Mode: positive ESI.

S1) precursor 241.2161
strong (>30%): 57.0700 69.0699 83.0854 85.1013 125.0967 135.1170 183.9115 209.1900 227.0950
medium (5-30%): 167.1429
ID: C15H29O2+; most likely C15H28O2 as [M+H]+. No structure assigned. The spectrum may be mixed. Retention 804 s. CE 32.
Annotated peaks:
  m/z 209.1900 C14H25O+ (CH4O lost)
  m/z 167.1429 C11H19O+ (C4H10O lost)
  m/z 125.0967 C8H13O+
  m/z 85.1013 C6H13+
  m/z 83.0854 C6H11+
  m/z 69.0699 C5H9+
  m/z 57.0700 C4H9+

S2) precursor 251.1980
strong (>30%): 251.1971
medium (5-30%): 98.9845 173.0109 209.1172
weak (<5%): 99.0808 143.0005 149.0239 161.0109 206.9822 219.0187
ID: Low-mass fragments fit 99.0808 C6H11O+. The spectrum may be mixed. Retention 804 s. CE 32.

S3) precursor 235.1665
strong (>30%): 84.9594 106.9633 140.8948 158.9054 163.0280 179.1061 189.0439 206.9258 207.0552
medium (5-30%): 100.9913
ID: No confident match or formula. The spectrum may be mixed. Retention 805 s. CE 32.

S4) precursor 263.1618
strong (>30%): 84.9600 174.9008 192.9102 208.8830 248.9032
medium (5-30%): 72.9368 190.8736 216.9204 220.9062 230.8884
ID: Likely inorganic or metal-containing ion. The spectrum may be mixed. Retention 806 s. CE 32.

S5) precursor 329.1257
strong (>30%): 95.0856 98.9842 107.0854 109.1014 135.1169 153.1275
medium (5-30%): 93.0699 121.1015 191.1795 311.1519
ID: Low-mass fragments fit 153.1275 C10H17O+, 135.1169 C10H15+, 121.1015 C9H13+, 109.1014 C8H13+, 107.0854 C8H11+, 95.0856 C7H11+, 93.0699 C7H9+. Retention 804 s. CE 32.

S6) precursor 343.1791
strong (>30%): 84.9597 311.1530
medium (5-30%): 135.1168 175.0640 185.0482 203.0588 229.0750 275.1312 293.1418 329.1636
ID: Mass differences fit CH4O to 311.1530. Low-mass fragments fit 135.1168 C10H15+. Retention 804 s. CE 32.

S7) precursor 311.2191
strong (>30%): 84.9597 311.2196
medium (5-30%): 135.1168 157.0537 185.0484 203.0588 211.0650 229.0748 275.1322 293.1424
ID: Unknown. The spectrum may be mixed. Retention 805 s. CE 32.

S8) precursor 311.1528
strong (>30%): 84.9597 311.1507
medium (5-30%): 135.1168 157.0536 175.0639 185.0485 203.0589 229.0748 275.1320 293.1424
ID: Low-mass fragments fit 135.1168 C10H15+. The spectrum may be mixed. Retention 804 s. CE 32.

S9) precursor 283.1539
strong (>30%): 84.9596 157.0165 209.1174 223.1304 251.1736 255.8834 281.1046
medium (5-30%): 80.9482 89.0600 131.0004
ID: The ion is C15H23O5+. This scan alone may not settle the call. Some main peaks are unassigned, so the spectrum may be mixed. The spectrum may be mixed. Retention 803 s. CE 32.

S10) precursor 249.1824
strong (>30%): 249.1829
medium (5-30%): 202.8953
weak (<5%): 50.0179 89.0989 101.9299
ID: Likely inorganic or metal-containing ion. This scan alone may not settle the call. Retention 806 s. CE 32.

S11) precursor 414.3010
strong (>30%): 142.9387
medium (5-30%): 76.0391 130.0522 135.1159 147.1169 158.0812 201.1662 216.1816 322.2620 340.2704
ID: The ion is C26H40NO3+. This scan alone may not settle the call. Some main peaks are unassigned, so the spectrum may be mixed. Retention 804 s. CE 32.

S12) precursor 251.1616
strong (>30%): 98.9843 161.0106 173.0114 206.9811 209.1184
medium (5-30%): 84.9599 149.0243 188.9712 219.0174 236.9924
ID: The ion is C13H24NaO3+. This ion alone may not settle the call. The spectrum may be mixed. Retention 805 s. CE 32.

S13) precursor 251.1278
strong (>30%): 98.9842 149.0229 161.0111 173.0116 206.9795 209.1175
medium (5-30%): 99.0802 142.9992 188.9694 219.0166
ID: The ion is C14H19O4+. This scan alone may not settle the call. The spectrum may be mixed. Retention 803 s. CE 32.

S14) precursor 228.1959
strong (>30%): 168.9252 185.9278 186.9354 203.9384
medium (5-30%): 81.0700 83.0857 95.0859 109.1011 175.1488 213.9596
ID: Tentative composition C13H26NO2+. The spectrum may be mixed. Retention 804 s. CE 32.

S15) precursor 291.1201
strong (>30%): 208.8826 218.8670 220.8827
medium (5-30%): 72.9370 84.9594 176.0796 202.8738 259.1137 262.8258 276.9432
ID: Tentative composition C14H20NaO5+. This ion alone may not settle the call. The spectrum may be mixed. Retention 803 s. CE 32.

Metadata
Species: Homo sapiens
Mass spectrometer: Thermo Q Exactive HF-X Orbitrap
Preparation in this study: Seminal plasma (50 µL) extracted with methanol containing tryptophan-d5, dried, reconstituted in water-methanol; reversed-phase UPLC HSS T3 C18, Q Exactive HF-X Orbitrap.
Material: NIST SRM 1950 blood plasma
Run type: standard
Sample: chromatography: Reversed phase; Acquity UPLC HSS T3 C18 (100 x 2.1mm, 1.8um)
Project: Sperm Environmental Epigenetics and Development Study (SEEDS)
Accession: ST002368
